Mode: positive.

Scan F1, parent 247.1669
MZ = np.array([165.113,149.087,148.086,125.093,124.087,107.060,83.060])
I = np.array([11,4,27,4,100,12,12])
annotation = ["C8H13N4+ (C4H6N2 lost)","","C8H10N3+ (C4H9N3 lost)","","C6H10N3+","C6H7N2+","C4H7N2+"]
-> Best ion formula, uncertain: C12H19N6+. Retention time: 557 s.

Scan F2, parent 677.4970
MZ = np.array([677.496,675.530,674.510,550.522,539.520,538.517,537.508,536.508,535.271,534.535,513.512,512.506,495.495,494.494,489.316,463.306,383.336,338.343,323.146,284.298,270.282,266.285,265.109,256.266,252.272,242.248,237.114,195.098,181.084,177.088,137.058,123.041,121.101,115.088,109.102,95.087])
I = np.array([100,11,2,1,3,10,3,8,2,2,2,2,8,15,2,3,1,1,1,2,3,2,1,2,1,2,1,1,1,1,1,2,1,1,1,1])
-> Fragments with one fitting formula: 121.101 C9H13+, 109.102 C8H13+. No confident formula. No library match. Retention time: 561 s.

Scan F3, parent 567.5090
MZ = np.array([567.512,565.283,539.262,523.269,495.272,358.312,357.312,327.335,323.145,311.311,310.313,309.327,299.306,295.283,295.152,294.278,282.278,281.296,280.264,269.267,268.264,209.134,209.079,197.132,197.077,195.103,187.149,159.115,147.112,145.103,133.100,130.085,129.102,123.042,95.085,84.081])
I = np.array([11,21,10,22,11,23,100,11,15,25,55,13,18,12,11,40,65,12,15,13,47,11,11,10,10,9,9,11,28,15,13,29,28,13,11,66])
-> Fragments with one fitting formula: 95.085 C7H11+, 84.081 C5H10N+. No confident formula. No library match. Retention time: 563 s.

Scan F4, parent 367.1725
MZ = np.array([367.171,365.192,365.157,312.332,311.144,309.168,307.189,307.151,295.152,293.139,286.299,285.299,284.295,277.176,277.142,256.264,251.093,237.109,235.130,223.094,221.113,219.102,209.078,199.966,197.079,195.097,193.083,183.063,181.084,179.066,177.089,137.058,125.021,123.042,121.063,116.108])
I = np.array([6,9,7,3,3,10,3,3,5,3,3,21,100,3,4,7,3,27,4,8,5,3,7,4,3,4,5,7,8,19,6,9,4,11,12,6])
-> Best ion formula, uncertain: C17H28NaO7+. This scan alone may not settle the call. Much of the strong signal is not assigned to this ion. Retention time: 567 s.

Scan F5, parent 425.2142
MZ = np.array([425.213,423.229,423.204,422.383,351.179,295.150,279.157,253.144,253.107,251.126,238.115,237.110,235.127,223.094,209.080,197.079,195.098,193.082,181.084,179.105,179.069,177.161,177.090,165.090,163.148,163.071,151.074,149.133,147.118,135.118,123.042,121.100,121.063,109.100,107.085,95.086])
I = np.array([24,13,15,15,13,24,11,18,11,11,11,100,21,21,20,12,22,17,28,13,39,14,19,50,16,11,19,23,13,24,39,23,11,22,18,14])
annotation = ["C20H34NaO8+ precursor","","","","","","C14H24NaO4+","C14H21O4+","C13H17O5+","C12H20NaO4+","","","","C10H16NaO4+","","C8H14NaO4+","C9H16NaO3+","","C8H14NaO3+","C9H16NaO2+","C8H12NaO3+","","C11H13O2+","C10H13O2+","C12H19+","","C7H12NaO2+","C11H17+","C11H15+","","","","C6H10NaO+","C8H13+","C8H11+","C7H11+"]
-> Ion C20H34NaO8+, likely [M+Na]+ of C20H34O8; structure open. This scan alone may not settle the call. Retention time: 567 s.

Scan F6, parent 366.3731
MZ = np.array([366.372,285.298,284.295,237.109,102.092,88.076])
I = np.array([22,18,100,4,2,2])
annotation = ["C24H48NO+ precursor","","C18H38NO+ (C6H10 lost)","","",""]
-> Likely N-cyclohexyloctadecanamide, CCCCCCCCCCCCCCCCCC(=O)NC1CCCCC1 or a close isomer (C24H47NO, [M+H]+). Retention time: 569 s.
Possible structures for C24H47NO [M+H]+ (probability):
N-cyclohexyloctadecanamide, CCCCCCCCCCCCCCCCCC(=O)NC1CCCCC1: 0.78
not listed: 0.22

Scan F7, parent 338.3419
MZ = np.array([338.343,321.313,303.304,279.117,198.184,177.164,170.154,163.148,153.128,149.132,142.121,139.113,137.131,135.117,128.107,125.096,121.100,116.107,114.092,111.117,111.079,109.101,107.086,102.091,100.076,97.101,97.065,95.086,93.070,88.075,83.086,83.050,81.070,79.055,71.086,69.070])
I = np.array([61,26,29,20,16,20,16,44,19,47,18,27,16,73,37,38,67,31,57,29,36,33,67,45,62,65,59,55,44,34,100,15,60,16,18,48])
annotation = ["C22H44NO+ precursor","","C22H39+ (H2O + NH3 lost)","","","C13H21+","C10H20NO+","C12H19+","C10H17O+","C11H17+","","C9H15O+","","C10H15+","C7H14NO+","C8H13O+","","C6H14NO+","C6H12NO+","C8H15+","","C8H13+","C8H11+","C5H12NO+","C5H10NO+","C7H13+","C6H9O+","C7H11+","C7H9+","C4H10NO+","C6H11+","","C6H9+","C6H7+","C5H11+","C5H9+"]
-> Ion C22H44NO+, likely [M+H]+ of C22H43NO; structure open. Class: Fatty Acyls. Retention time: 580 s.

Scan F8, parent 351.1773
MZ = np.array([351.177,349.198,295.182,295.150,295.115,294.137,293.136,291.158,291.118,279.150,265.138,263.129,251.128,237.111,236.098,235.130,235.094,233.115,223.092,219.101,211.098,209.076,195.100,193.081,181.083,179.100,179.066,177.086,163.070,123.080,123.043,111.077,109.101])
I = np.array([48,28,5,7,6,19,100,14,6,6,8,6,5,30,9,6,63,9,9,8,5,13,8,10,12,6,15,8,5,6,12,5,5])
annotation = ["C17H28NaO6+ precursor","","","","C13H20NaO6+ (C4H8 lost)","","C14H22NaO5+ (C3H6O lost)","C15H24NaO4+ (C2H4O2 lost)","","","","C15H19O4+ (C2H9NaO2 lost)","C14H19O4+","","","C12H20NaO3+","C11H16NaO4+","C12H18NaO3+","","","C11H15O4+","","C9H16NaO3+","","C8H14NaO3+","","","","","C8H11O+","","","C8H13+"]
-> Ion C17H28NaO6+, likely [M+Na]+ of C17H28O6; structure open. Retention time: 584 s.

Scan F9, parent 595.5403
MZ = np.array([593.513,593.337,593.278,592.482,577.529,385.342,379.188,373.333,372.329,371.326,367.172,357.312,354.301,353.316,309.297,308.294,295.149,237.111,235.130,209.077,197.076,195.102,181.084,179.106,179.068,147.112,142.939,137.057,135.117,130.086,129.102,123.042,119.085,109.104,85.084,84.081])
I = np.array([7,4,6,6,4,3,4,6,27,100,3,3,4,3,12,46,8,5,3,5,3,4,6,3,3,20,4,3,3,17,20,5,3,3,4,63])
annotation = ["","","","","","","","","","C21H43N2O3+","","","","","","C20H38NO+","","","","","","C11H15O3+","","","","C6H15N2O2+","","","","C6H12NO2+","C6H13N2O+","","","","","C5H10N+"]
-> Ion C36H71N2O4+, likely [M+H]+ of C36H70N2O4; structure open. This scan alone may not settle the call. Retention time: 585 s.
Possible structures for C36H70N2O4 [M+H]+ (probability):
6-(hexadecanoylamino)-2-(tetradecanoylamino)hexanoic acid, CCCCCCCCCCCCCCCC(=O)NCCCCC(NC(=O)CCCCCCCCCCCCC)C(=O)O: 0.14
6-(dodecanoylamino)-2-(octadecanoylamino)hexanoic acid, CCCCCCCCCCCCCCCCCC(=O)NC(CCCCNC(=O)CCCCCCCCCCC)C(=O)O: 0.12
2-(hexadecanoylamino)-6-(tetradecanoylamino)hexanoic acid, CCCCCCCCCCCCCCCC(=O)NC(CCCCNC(=O)CCCCCCCCCCCCC)C(=O)O: 0.12
not listed: 0.62

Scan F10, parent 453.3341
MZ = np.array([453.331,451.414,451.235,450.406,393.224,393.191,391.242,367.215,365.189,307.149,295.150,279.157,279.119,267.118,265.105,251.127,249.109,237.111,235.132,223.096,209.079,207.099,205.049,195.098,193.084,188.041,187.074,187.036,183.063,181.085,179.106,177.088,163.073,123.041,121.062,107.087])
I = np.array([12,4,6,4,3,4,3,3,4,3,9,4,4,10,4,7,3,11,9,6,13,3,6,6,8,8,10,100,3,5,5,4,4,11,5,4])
annotation = ["C28H46NaO3+ precursor","","","","","","","","","","","","","","","","","","C12H20NaO3+","","","","","","C9H14NaO3+","","C10H12NaO2+","C9H8NaO3+","","C10H13O3+","","C9H14NaO2+","C8H12NaO2+","","C6H10NaO+",""]
-> Best ion formula, uncertain: C28H46NaO3+. Retention time: 594 s.
Possible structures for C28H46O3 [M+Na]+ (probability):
Cc1cc(O)c(C=O)c2c1OC(C)(CCCC(C)CCCC(C)CCCC(C)C)CC2: 0.11
CC(=CCC1=C(O)C(C)=C(C)C(=O)C1=O)CCCC(C)CCCC(C)CCCC(C)C: 0.06
Cc1c(O)cc2c(c1C)OC(C)(CCCC(C)CCCC(C)CCCC(C)C)CC2=O: 0.05
CC(=O)c1c(O)ccc2c1OC(C)(CCCC(C)CCCC(C)CCCC(C)C)CC2: 0.05
Cc1c(O)cc2c(c1C=O)OC(C)(CCCC(C)CCCC(C)CCCC(C)C)CC2: 0.05
not listed: 0.68

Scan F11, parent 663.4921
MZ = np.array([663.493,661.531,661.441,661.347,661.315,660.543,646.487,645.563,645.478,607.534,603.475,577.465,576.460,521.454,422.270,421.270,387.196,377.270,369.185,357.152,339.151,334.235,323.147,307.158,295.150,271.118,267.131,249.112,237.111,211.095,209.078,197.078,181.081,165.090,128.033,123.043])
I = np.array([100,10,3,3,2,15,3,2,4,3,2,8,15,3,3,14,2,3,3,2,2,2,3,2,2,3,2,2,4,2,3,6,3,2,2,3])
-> The ion is C36H68N2NaO7+. This ion alone may not settle the call. Retention time: 599 s.

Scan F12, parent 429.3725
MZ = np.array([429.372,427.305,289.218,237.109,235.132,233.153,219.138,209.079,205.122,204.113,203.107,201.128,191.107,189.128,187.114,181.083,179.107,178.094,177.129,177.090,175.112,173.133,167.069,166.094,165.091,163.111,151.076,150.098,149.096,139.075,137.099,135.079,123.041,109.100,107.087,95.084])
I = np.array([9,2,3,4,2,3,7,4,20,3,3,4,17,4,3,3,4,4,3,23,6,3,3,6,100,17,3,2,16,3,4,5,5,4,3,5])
annotation = ["C29H49O2+ precursor","","","","","","C14H19O2+","","C13H17O2+","","","","C12H15O2+","","","","","","","C11H13O2+","C12H15O+","","","","C10H13O2+","C11H15O+","","","C10H13O+","","","","","","",""]
-> Ion C29H49O2+, likely [M+H]+ of C29H48O2; structure open. Retention time: 601 s.
Possible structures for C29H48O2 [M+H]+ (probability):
C=C(C)CCCC(C)CCCC(C)CCCC1(C)CCc2c(C)c(O)c(C)c(C)c2O1: 0.30
C=C(C)C(CCC(C)CCCC(C)C)CCC1(C)CCc2c(C)c(O)c(C)c(C)c2O1: 0.03
not listed: 0.67

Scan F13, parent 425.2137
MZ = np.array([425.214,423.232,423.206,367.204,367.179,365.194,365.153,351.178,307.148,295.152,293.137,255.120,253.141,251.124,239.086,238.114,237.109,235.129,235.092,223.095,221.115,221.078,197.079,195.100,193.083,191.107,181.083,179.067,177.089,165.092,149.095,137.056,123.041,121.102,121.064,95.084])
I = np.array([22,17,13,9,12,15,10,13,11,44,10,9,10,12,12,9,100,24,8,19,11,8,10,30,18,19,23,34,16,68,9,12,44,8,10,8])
annotation = ["C20H34NaO8+ precursor","","","","","C18H30NaO6+ (C2H4O2 lost)","","C17H28NaO6+ (C3H6O2 lost)","","C14H24NaO5+","C14H22NaO5+","C11H20NaO5+","C12H22NaO4+","C12H20NaO4+","","","","","","C10H16NaO4+","C11H18NaO3+","C10H14NaO4+","C8H14NaO4+","C9H16NaO3+","","C12H15O2+","C8H14NaO3+","C8H12NaO3+","C9H14NaO2+","C10H13O2+","C10H13O+","","","C9H13+","",""]
-> Ion C20H34NaO8+, likely [M+Na]+ of C20H34O8; structure open. Retention time: 602 s.

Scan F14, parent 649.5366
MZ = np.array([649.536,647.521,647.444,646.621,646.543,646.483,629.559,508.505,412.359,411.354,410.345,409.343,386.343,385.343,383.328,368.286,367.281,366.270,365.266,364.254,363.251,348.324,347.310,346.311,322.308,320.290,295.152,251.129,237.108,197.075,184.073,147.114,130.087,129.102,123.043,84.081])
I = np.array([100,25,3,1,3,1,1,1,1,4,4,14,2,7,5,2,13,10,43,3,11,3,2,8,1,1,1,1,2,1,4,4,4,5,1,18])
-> Fragments with one fitting formula: 130.087 C6H12NO2+, 129.102 C6H13N2O+, 84.081 C5H10N+. No confident formula. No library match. Retention time: 602 s.

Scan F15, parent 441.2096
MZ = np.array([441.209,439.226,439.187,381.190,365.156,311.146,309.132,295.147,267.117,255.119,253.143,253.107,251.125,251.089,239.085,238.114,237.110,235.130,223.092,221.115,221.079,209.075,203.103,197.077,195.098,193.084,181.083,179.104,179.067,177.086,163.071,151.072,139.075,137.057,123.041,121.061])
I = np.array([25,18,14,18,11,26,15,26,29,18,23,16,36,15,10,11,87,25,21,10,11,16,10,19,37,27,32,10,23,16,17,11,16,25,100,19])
annotation = ["C20H34NaO9+ precursor","","","","","C14H24NaO6+","C14H22NaO6+","","","","C14H21O4+","C13H17O5+","C12H20NaO4+","C11H16NaO5+","","","","C12H20NaO3+","","C11H18NaO3+","C10H14NaO4+","","","","","C9H14NaO3+","C8H14NaO3+","C9H16NaO2+","","","","C7H12NaO2+","","C6H10NaO2+","",""]
-> Ion C20H34NaO9+, likely [M+Na]+ of C20H34O9; structure open. Retention time: 606 s.

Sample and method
Species: Ceratotherium simum simum
Mass spectrometer: maXis
Study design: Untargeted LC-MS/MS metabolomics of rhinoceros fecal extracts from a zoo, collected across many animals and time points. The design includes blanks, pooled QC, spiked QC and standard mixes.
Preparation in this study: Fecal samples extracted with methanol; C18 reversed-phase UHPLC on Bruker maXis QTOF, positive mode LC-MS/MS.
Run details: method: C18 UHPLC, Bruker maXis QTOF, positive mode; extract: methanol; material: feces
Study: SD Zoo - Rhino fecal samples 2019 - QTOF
